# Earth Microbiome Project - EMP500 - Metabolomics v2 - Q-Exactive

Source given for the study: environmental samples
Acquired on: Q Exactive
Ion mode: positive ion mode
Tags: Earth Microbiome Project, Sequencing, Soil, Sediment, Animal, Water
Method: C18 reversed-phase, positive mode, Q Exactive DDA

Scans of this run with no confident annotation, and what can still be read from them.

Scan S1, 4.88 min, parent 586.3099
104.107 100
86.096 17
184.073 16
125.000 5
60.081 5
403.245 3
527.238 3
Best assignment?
Likely formula C27H50NO9P ([M+Na]+, ion C27H50NNaO9P+). Class: Glycerophospholipids. A better scan would help confirm this. (p = 0.81).
Peaks:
  60.081 = C3H10N+
  86.096 = C5H12N+
  104.107 = C5H14NO+

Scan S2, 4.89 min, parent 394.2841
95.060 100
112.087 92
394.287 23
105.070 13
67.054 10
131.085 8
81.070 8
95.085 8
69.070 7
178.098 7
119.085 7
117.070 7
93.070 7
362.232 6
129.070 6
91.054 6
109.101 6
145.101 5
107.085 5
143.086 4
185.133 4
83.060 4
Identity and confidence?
Low-mass fragments fit 131.085 C10H11+, 129.070 C10H9+, 119.085 C9H11+, 117.070 C9H9+, 112.087 C5H10N3+, 109.101 C8H13+, 105.070 C8H9+, 95.085 C7H11+, 95.060 C5H7N2+, 93.070 C7H9+, 91.054 C7H7+, 81.070 C6H9+, 69.070 C5H9+, 67.054 C5H7+. Candidate ion formulas, none certain: C25H36N3O+ 0.16. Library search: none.

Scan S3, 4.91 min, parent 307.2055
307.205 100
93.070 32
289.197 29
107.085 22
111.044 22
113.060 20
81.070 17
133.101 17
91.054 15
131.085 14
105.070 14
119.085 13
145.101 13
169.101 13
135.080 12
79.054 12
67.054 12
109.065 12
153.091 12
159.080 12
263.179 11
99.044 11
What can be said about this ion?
Ion formula probably C22H27O+. A better scan would help confirm this. (p = 0.90).
Peaks:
  67.054 = C5H7+
  79.054 = C6H7+
  81.070 = C6H9+
  91.054 = C7H7+
  93.070 = C7H9+
  105.070 = C8H9+
  107.085 = C8H11+
  109.065 = C7H9O+ (loss of C15H18)
  119.085 = C9H11+ (loss of C13H16O)
  131.085 = C10H11+ (loss of C12H16O)
  133.101 = C10H13+ (loss of C12H14O)
  135.080 = C9H11O+ (loss of C13H16)
  145.101 = C11H13+ (loss of C11H14O)
  159.080 = C11H11O+ (loss of C11H16)
  169.101 = C13H13+ (loss of C9H14O)
  263.179 = C20H23+ (loss of C2H4O)
  307.205 = precursor

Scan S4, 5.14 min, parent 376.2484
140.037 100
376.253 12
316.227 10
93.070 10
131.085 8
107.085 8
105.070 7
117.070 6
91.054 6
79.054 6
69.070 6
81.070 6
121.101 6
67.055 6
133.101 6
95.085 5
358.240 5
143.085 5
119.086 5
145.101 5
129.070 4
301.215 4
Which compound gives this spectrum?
Ion formula probably C22H34NO4+. Some main peaks are unassigned, so the spectrum may be mixed.

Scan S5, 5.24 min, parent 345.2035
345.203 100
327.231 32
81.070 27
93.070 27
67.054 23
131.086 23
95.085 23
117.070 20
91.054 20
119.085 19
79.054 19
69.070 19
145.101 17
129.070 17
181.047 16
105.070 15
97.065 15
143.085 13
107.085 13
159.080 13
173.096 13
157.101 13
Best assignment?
Ion formula probably C19H30NaO4+. This ion alone may not settle the call. (p = 0.72).
Peaks:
  67.054 = C5H7+
  69.070 = C5H9+
  79.054 = C6H7+
  81.070 = C6H9+
  91.054 = C7H7+
  93.070 = C7H9+
  95.085 = C7H11+
  97.065 = C6H9O+
  105.070 = C8H9+
  107.085 = C8H11+
  117.070 = C9H9+
  119.085 = C9H11+
  129.070 = C10H9+
  131.086 = C10H11+
  143.085 = C11H11+
  145.101 = C11H13+
  157.101 = C12H13+ (loss of C7H17NaO4)
  159.080 = C11H11O+ (loss of C8H19NaO3)
  173.096 = C12H13O+ (loss of C7H17NaO3)
  181.047 = C7H10NaO4+ (loss of C12H20)
  345.203 = precursor

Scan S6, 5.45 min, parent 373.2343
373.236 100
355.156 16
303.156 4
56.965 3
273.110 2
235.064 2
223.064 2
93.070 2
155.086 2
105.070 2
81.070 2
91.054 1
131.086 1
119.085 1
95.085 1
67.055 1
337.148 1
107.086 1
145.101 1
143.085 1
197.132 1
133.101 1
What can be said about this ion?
Ion formula probably C21H34NaO4+.

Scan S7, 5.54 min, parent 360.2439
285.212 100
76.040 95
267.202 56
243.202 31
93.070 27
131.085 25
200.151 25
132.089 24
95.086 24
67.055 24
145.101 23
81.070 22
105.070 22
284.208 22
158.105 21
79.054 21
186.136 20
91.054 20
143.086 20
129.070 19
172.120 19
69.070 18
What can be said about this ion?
Neutral losses: C2H5NO2 to 285.212. Low-mass fragments fit 145.101 C11H13+, 143.086 C11H11+, 131.085 C10H11+, 129.070 C10H9+, 105.070 C8H9+, 95.086 C7H11+, 93.070 C7H9+, 91.054 C7H7+, 81.070 C6H9+, 79.054 C6H7+, 76.040 C2H6NO2+, 69.070 C5H9+, 67.055 C5H7+. Often a marker: 91.054 (benzyl or tropylium); isomers are possible. No formula scored well. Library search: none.

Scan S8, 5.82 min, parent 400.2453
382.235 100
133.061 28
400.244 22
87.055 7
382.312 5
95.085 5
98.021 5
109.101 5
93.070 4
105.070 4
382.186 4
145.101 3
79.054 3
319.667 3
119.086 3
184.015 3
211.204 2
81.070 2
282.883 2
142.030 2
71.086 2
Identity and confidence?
Ion formula probably C22H35NNaO4+. (p = 0.65).
Peaks:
  93.070 = C7H9+
  95.085 = C7H11+
  98.021 = C2H5NNaO2+
  109.101 = C8H13+
  382.235 = C22H33NNaO3+ (loss of H2O)
  400.244 = precursor

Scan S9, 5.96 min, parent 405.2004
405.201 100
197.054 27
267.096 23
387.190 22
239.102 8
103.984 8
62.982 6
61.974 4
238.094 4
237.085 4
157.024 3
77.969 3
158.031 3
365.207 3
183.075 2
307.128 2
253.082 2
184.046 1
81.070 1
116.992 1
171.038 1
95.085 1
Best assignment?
Neutral losses: H2O to 387.190. Low-mass fragments fit 81.070 C6H9+. No formula scored well. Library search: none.

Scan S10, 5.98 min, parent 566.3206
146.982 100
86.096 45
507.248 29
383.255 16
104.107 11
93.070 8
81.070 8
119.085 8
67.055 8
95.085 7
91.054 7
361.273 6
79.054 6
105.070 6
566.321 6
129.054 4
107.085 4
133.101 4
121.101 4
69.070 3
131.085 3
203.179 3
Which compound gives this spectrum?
Likely formula C28H50NO7P ([M+Na]+, ion C28H50NNaO7P+). Class: Glycerophospholipids. (p = 0.98).
Peaks:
  67.055 = C5H7+
  79.054 = C6H7+
  81.070 = C6H9+
  86.096 = C5H12N+
  91.054 = C7H7+
  93.070 = C7H9+
  95.085 = C7H11+
  104.107 = C5H14NO+
  105.070 = C8H9+
  107.085 = C8H11+
  119.085 = C9H11+
  129.054 = C6H9O3+
  146.982 = C2H5NaO4P+
  361.273 = C23H37O3+
  507.248 = C25H41NaO7P+ (loss of C3H9N)
  566.321 = precursor

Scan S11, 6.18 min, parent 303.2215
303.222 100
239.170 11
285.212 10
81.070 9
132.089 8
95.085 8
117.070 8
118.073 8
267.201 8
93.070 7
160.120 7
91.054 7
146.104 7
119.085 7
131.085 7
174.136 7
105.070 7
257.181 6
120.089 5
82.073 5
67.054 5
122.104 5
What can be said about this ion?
Neutral losses: H2O to 285.212, 2 H2O to 267.201, C2H6O to 257.181. Low-mass fragments fit 95.085 C7H11+, 93.070 C7H9+, 91.054 C7H7+, 81.070 C6H9+, 67.054 C5H7+. Often a marker: 91.054 (benzyl or tropylium); isomers are possible. No formula scored well. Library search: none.

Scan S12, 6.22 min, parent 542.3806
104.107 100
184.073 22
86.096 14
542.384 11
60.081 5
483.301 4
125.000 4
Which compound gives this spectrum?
Likely formula C26H56NO8P ([M+H]+, ion C26H57NO8P+). Class: Glycerophospholipids. (p = 0.84).
Peaks:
  60.081 = C3H10N+
  86.096 = C5H12N+
  104.107 = C5H14NO+
  184.073 = C5H15NO4P+
  542.384 = precursor

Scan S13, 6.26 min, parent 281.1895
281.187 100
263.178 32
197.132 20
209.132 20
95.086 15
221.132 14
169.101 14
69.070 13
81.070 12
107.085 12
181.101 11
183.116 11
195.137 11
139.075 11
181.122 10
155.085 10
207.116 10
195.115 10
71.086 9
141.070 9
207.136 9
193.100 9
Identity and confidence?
Neutral losses: H2O to 263.178. Low-mass fragments fit 169.101 C13H13+, 155.085 C12H11+, 141.070 C11H9+, 107.085 C8H11+, 95.086 C7H11+, 81.070 C6H9+, 71.086 C5H11+, 69.070 C5H9+. No formula scored well. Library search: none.

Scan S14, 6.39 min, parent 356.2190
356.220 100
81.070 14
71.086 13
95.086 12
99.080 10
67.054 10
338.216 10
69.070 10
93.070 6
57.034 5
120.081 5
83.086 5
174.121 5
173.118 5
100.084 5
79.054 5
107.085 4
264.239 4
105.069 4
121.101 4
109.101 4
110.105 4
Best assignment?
Ion formula probably C20H31NNaO3+. (p = 0.55).
Peaks:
  57.034 = C3H5O+
  67.054 = C5H7+
  69.070 = C5H9+
  71.086 = C5H11+
  79.054 = C6H7+
  81.070 = C6H9+
  83.086 = C6H11+
  93.070 = C7H9+
  95.086 = C7H11+
  99.080 = C6H11O+
  105.069 = C8H9+
  107.085 = C8H11+
  109.101 = C8H13+
  120.081 = C8H10N+
  121.101 = C9H13+
  173.118 = C9H17O3+ (loss of C11H14NNa)
  356.220 = precursor

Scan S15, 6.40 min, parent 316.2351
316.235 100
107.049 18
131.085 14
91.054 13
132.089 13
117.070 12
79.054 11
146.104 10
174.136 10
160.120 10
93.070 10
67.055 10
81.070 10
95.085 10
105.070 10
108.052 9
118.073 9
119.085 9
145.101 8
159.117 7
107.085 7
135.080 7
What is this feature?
Tentatively the lipid FA 20:5;O methyl ester (C21H32O3, [M+H-H2O]+). The selected precursor is its M+1 isotope peak. (p = 0.77)
